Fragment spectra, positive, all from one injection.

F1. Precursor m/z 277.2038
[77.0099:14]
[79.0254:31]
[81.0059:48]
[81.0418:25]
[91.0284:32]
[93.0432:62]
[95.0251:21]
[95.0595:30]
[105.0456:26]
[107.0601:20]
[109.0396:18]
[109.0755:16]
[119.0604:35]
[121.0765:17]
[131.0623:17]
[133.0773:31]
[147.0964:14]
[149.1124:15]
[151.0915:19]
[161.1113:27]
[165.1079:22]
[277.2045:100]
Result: Small ions: 119.0604 C7H7N2+, 109.0396 C5H5N2O+, 107.0601 C6H7N2+. No formula scored well. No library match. Observed at 5.3 min.

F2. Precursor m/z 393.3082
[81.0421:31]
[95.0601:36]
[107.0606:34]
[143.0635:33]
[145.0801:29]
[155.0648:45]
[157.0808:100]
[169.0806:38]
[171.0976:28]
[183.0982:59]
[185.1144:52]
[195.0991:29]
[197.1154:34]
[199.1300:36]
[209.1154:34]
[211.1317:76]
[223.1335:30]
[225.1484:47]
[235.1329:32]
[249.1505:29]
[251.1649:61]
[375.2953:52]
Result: Mass differences fit H2O to 375.2953. Small ions: 107.0606 C6H7N2+, 95.0601 C5H7N2+. No formula scored well. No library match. Observed at 5.8 min.

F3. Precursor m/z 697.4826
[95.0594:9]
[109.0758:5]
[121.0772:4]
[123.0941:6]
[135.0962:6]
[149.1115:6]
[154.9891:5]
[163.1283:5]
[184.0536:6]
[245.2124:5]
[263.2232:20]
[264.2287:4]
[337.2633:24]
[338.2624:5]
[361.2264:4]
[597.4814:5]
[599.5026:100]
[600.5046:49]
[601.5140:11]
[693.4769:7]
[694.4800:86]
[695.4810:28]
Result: Likely the lipid PA 36:4 (C39H69O8P, [M+H]+). Much of the strong signal is not assigned to this ion. Observed at 5.5 min.

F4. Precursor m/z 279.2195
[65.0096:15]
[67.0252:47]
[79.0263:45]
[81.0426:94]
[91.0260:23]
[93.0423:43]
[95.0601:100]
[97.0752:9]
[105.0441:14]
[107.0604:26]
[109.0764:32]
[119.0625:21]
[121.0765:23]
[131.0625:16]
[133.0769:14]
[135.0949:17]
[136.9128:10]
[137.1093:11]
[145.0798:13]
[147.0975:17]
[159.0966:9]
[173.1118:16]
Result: Small ions: 109.0764 C6H9N2+, 107.0604 C6H7N2+, 95.0601 C5H7N2+. No formula scored well. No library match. Observed at 5.1 min.

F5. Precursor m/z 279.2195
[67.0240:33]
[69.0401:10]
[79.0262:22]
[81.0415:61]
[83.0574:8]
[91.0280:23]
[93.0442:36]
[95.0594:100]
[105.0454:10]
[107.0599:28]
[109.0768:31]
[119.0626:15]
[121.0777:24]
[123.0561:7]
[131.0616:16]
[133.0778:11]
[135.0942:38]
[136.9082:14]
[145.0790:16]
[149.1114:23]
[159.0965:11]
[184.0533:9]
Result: Small ions: 109.0768 C6H9N2+. No formula scored well. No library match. Observed at 5.1 min.

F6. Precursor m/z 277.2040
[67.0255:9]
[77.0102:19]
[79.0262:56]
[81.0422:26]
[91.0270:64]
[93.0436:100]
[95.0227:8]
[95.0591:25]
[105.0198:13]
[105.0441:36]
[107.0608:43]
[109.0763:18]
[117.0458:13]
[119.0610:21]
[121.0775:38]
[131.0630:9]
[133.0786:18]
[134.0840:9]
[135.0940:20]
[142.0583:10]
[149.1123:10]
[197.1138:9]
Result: Small ions: 109.0763 C6H9N2+, 107.0608 C6H7N2+. No formula scored well. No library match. Observed at 5.7 min.

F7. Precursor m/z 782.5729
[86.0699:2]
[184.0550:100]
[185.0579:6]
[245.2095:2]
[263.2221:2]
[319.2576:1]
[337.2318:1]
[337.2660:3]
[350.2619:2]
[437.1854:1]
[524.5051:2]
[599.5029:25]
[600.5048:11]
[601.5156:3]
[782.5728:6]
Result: Tentative composition C44H81NO8P+. Another ion of the same compound would help confirm this. Much of the strong signal is not assigned to this ion. Observed at 5.4 min.

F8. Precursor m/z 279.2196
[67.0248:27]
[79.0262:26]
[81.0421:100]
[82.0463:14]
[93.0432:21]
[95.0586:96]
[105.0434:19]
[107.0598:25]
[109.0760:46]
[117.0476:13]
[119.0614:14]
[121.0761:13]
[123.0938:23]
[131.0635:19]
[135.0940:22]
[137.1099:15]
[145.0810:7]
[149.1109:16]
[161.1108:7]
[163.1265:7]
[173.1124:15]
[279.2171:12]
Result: Small ions: 121.0761 C7H9N2+, 109.0760 C6H9N2+. No formula scored well. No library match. Observed at 5.8 min.

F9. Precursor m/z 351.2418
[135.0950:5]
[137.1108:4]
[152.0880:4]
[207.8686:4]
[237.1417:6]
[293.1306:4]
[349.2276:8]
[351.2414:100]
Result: Tentative composition C23H31N2O+. A better scan would help confirm this. Observed at 5.3 min.

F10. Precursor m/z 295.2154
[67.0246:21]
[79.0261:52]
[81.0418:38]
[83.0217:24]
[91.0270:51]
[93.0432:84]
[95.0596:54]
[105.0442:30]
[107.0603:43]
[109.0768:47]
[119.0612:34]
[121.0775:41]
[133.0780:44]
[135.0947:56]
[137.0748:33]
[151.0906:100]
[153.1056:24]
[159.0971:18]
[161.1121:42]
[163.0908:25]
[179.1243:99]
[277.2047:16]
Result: Mass differences fit H2O to 277.2047. Small ions: 109.0768 C6H9N2+, 107.0603 C6H7N2+, 105.0442 C6H5N2+, 95.0596 C5H7N2+. No formula scored well. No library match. Observed at 5.1 min.

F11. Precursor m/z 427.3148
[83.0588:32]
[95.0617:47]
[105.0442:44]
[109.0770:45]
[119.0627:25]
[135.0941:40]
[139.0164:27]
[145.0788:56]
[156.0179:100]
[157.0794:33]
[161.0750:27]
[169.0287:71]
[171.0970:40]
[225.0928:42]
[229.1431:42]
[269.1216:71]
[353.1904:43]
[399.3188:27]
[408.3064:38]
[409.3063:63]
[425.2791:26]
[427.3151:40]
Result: Mass differences fit CO to 399.3188. Small ions: 105.0442 C6H5N2+. No formula scored well. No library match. Observed at 5.6 min.

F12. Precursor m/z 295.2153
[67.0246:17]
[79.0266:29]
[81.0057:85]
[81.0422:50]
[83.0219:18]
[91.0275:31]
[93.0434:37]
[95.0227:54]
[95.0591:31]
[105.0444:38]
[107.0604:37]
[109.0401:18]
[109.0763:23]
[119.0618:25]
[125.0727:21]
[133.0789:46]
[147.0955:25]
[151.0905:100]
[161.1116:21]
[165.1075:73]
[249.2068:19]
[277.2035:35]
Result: Mass differences fit H2O to 277.2035. Small ions: 109.0763 C6H9N2+, 109.0401 C5H5N2O+, 107.0604 C6H7N2+, 105.0444 C6H5N2+. No formula scored well. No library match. Observed at 5.2 min.

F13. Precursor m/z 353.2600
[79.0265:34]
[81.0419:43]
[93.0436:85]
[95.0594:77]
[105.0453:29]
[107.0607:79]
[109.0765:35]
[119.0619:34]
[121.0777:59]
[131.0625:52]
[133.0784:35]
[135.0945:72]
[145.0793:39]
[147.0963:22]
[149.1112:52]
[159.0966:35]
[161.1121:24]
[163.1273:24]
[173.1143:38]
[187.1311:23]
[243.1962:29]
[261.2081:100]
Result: Small ions: 109.0765 C6H9N2+, 107.0607 C6H7N2+. No formula scored well. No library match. Observed at 5.6 min.

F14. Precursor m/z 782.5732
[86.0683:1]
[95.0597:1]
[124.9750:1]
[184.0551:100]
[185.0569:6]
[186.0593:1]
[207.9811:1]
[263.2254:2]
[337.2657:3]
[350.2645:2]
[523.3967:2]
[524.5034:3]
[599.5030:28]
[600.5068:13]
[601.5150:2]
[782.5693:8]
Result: Tentative composition C44H81NO8P+. Another ion of the same compound would help confirm this. Much of the strong signal is not assigned to this ion. Observed at 5.5 min.

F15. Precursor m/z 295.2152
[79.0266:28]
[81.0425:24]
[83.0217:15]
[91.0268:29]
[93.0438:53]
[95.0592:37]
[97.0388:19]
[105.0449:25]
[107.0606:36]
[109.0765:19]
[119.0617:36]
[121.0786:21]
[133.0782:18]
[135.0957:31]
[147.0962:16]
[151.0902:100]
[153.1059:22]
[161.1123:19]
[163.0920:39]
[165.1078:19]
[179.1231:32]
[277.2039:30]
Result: Mass differences fit H2O to 277.2039. Small ions: 109.0765 C6H9N2+, 107.0606 C6H7N2+, 105.0449 C6H5N2+. No formula scored well. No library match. Observed at 5.2 min.

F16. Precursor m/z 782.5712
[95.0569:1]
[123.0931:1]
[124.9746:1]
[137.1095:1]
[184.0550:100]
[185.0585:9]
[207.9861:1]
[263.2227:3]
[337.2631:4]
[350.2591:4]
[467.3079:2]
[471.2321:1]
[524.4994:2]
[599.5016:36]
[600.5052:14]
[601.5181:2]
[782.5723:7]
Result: Tentative composition C44H81NO8P+. Another ion of the same compound would help confirm this. Much of the strong signal is not assigned to this ion. Observed at 5.5 min.

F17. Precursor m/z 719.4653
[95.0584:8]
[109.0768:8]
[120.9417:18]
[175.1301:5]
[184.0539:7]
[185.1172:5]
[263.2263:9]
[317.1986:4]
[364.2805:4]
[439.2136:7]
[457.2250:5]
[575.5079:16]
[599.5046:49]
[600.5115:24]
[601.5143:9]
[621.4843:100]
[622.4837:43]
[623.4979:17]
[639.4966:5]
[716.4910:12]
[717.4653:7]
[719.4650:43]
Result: Tentative composition C39H69NaO8P+. Confidence 0.51. Observed at 5.7 min.
Assigned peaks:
  185.1172 = C10H17O3+
  621.4843 = C39H66NaO4+
  623.4979 = C39H68NaO4+
  639.4966 = C39H68NaO5+
  719.4650 = C39H69NaO8P+ (precursor)

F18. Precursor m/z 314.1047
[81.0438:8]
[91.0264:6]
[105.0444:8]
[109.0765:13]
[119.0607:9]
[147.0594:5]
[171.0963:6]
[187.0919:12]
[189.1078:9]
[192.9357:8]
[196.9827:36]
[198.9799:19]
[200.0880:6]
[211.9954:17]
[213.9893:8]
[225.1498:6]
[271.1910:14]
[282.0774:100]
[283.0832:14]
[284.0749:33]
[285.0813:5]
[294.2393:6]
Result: Mass differences fit CH4O to 282.0774. Small ions: 119.0607 C7H7N2+, 109.0765 C6H9N2+, 105.0444 C6H5N2+. No formula scored well. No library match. Observed at 4.9 min.

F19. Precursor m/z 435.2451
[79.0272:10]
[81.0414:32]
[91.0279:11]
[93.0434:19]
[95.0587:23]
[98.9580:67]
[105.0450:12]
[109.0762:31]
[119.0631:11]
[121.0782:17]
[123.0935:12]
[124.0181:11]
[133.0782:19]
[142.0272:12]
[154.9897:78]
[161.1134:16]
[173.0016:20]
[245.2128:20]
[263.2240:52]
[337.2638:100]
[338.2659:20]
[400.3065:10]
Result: Small ions: 109.0762 C6H9N2+, 105.0450 C6H5N2+. No formula scored well. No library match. Observed at 5.1 min.

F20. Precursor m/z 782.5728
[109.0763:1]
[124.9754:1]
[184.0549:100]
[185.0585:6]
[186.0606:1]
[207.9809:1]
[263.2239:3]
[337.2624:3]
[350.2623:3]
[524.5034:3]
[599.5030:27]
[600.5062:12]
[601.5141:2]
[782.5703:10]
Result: Tentative composition C44H81NO8P+. Another ion of the same compound would help confirm this. Much of the strong signal is not assigned to this ion. Observed at 5.5 min.

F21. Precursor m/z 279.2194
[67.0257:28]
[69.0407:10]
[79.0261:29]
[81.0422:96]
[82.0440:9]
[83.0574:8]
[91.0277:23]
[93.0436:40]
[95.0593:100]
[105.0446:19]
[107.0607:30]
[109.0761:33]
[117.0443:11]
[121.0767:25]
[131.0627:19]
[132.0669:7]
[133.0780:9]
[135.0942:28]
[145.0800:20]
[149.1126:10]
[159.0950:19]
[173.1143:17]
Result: Small ions: 109.0761 C6H9N2+, 107.0607 C6H7N2+, 105.0446 C6H5N2+. No formula scored well. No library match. Observed at 5.0 min.

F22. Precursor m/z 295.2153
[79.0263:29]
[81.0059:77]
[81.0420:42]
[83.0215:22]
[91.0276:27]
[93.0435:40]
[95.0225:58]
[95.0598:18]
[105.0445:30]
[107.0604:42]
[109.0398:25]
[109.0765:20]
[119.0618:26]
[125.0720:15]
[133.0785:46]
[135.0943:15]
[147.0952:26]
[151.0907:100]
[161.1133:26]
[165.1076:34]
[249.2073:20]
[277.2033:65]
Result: Mass differences fit H2O to 277.2033. Small ions: 109.0765 C6H9N2+, 107.0604 C6H7N2+, 105.0445 C6H5N2+, 95.0598 C5H7N2+. No formula scored well. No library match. Observed at 5.2 min.

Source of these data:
Sample origin: Auricula americana
Mass spectrometer: impact HD
Material: mushroom fruiting body tissue
Setting: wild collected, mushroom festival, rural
Extract: methanol
Study: Mount Pisgah Mushrooms 2019 Samples
Repository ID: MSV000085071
